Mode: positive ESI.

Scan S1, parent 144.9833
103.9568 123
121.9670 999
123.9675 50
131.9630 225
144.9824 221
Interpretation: Ion formula probably C5H2N2NaS+. The call may need more than this one scan. Much of the strong signal is not assigned to this ion. Retention time: 13.1 min.

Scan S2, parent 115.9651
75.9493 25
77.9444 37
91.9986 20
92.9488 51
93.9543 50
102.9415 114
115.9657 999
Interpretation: Reads as inorganic or metal-containing ion. Retention time: 13.1 min.

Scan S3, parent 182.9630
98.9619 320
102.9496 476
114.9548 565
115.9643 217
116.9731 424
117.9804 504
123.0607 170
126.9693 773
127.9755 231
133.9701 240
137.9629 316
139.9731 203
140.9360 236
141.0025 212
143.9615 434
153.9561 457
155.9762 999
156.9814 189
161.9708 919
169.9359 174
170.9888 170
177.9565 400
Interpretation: Reads as inorganic or metal-containing ion. Retention time: 13.1 min.

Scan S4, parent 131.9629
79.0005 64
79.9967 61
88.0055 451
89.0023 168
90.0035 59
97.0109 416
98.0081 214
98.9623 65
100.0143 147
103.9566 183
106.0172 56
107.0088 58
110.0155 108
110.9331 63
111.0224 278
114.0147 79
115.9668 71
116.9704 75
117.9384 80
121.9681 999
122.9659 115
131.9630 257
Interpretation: Reads as inorganic or metal-containing ion. This scan alone may not settle the call. Retention time: 13.1 min.

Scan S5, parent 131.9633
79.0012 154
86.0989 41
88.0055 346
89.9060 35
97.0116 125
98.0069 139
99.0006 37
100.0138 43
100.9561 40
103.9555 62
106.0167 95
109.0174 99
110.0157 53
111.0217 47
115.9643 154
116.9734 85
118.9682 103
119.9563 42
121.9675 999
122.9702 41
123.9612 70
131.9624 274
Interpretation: Reads as inorganic or metal-containing ion. This scan alone may not settle the call. Retention time: 13.1 min.

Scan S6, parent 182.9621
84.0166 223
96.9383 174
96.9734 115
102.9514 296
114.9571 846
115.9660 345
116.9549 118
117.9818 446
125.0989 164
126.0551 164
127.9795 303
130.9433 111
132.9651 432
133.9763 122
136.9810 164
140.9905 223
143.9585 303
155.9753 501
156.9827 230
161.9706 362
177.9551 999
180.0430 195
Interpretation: Reads as inorganic or metal-containing ion. Retention time: 13.1 min.

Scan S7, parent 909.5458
85.1042 64
95.0866 117 C7H11+
121.0994 71
181.0894 125
184.0760 77
192.9672 59
201.1649 61 C15H21+
283.0199 951 C6H13NaO9P+
284.0229 106
286.9412 67 C3H5NaO12P+
321.2977 59
341.3097 148
342.3033 109
369.8564 59
393.8221 64
437.8955 59
443.2309 64 C22H35O9+
485.1180 66
625.2786 87 C29H47NaO11P+
708.3380 151
889.1553 61
909.5473 999 C47H83NaO13P+ (precursor)
Interpretation: C47H83NaO13P+; most likely C47H83O13P as [M+Na]+. No structure assigned. Retention time: 13.1 min.

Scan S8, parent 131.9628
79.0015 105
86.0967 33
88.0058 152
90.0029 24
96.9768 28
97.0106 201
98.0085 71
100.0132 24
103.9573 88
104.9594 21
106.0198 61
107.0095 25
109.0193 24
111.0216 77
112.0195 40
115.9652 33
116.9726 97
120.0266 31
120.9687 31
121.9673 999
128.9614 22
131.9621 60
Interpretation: Reads as inorganic or metal-containing ion. Retention time: 13.1 min.

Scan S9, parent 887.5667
81.0726 83
90.9778 83
111.0804 83 C7H11O+
119.0795 79
121.1051 96
133.1047 229
172.0762 111
181.0946 102
184.0711 85
185.1365 136
203.1731 125
226.9530 159
245.2387 83
287.2408 156
337.1559 81
341.3050 440
342.3092 173
380.9486 94
627.5413 999 C41H71O4+
628.5399 557
629.5427 229
884.5082 83
Interpretation: C47H84O13P+; most likely C47H83O13P as [M+H]+. No structure assigned. Retention time: 13.1 min.

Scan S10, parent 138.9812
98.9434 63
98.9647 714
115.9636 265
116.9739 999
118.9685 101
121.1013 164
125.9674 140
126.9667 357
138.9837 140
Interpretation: Reads as inorganic or metal-containing ion. Retention time: 13.1 min.

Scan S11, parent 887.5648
83.0873 126
91.0588 64
98.0694 77
131.0862 69 C10H11+
184.0754 102
185.1343 72 C14H17+
203.1081 63 C13H15O2+
283.0186 63 C15H8O4P+
296.8659 77
341.3024 231
342.3189 96
344.2662 64
395.3174 64 C24H43O4+
424.1015 63
602.6056 68
625.5154 176
627.5338 999
628.5381 727
629.5513 273 C41H73O4+
688.5219 71
724.5532 77
831.6456 69
Interpretation: Likely the lipid PI 38:4 (C47H83O13P, [M+H]+). Retention time: 13.1 min.

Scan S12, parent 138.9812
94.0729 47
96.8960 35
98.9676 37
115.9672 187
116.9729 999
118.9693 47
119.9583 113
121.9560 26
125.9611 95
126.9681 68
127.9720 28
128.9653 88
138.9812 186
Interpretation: Reads as inorganic or metal-containing ion. Retention time: 13.2 min.

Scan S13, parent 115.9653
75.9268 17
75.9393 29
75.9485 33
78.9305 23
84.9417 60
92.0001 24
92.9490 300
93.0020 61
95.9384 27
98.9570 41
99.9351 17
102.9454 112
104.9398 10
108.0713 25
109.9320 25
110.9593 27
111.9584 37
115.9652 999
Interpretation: Reads as inorganic or metal-containing ion. Retention time: 13.2 min.

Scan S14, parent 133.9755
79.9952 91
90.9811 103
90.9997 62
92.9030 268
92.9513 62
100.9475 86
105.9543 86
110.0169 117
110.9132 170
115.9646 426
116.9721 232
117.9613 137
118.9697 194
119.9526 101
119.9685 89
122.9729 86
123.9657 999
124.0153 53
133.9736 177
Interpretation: Reads as inorganic or metal-containing ion. Retention time: 13.2 min.

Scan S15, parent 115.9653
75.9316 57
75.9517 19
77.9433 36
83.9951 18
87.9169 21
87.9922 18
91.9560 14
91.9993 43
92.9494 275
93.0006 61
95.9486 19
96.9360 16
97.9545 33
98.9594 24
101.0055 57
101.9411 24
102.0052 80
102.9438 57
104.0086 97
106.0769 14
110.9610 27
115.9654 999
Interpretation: Reads as inorganic or metal-containing ion. This scan alone may not settle the call. Retention time: 13.2 min.

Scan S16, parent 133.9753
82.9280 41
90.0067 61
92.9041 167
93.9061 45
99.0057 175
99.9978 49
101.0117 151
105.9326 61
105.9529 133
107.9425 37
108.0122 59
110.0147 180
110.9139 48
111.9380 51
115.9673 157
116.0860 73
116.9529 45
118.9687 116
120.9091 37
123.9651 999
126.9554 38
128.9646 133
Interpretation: Reads as inorganic or metal-containing ion. Retention time: 13.2 min.

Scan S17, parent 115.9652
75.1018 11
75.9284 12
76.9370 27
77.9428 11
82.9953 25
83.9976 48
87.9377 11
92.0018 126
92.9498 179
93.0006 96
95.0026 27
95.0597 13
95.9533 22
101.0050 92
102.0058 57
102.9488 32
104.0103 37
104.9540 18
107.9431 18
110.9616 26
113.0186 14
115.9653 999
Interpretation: Reads as inorganic or metal-containing ion. This scan alone may not settle the call. Retention time: 13.2 min.

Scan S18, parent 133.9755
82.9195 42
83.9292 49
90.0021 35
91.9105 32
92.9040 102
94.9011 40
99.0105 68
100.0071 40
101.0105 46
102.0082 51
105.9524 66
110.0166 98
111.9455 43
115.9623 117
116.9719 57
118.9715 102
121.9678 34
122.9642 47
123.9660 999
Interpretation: Reads as inorganic or metal-containing ion. Retention time: 13.2 min.

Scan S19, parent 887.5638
79.0563 45
91.0556 49 C7H7+
95.0864 43 C7H11+
105.0695 54 C8H9+
109.1026 52 C8H13+
111.1184 59 C8H15+
123.1207 65
185.1350 64
203.1819 40 C15H23+
209.0889 34
249.2522 39
341.3006 203
342.3088 40
395.3161 40
396.3129 44
625.5248 50 C41H69O4+
627.5334 999
628.5391 446
629.5347 127 C44H69O2+
630.5514 50
631.5637 36
843.9904 54
Interpretation: C47H84O13P+; most likely C47H83O13P as [M+H]+. No structure assigned. Class: Glycerophospholipids. Retention time: 13.2 min.

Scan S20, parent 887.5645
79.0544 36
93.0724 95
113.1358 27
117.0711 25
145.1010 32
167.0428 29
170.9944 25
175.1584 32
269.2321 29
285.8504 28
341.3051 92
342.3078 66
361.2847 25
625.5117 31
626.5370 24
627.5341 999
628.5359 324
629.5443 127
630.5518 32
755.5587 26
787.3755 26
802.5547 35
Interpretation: Composition C47H84O13P+; not identified further. Retention time: 13.2 min.

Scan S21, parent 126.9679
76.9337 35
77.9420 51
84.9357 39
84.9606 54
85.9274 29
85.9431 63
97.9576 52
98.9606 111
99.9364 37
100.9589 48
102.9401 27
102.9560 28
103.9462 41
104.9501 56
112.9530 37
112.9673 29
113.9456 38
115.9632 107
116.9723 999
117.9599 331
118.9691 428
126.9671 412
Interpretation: Reads as inorganic or metal-containing ion. Retention time: 13.2 min.

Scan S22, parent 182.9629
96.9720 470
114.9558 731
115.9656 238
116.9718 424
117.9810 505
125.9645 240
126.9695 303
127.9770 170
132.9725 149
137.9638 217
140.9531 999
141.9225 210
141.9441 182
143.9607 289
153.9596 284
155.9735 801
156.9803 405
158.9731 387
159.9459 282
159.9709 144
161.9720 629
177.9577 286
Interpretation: Reads as inorganic or metal-containing ion. Retention time: 13.2 min.

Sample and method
Sample origin: Mus musculus
MS platform: maXis 4G
Preparation in this study: Plasma extracted with 100% methanol, lyophilized, resuspended in 50:50 methanol:water; undiluted and 10x dilution injected; LC-MS/MS on maXis 4G qTOF.
Dose: 10x dilution
Material: peripheral blood plasma
Setting: specific-pathogen-free
Extract: methanol
Dataset: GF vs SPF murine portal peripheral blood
Tags: blood, mouse, bile acids, portal, peripheral, SPF
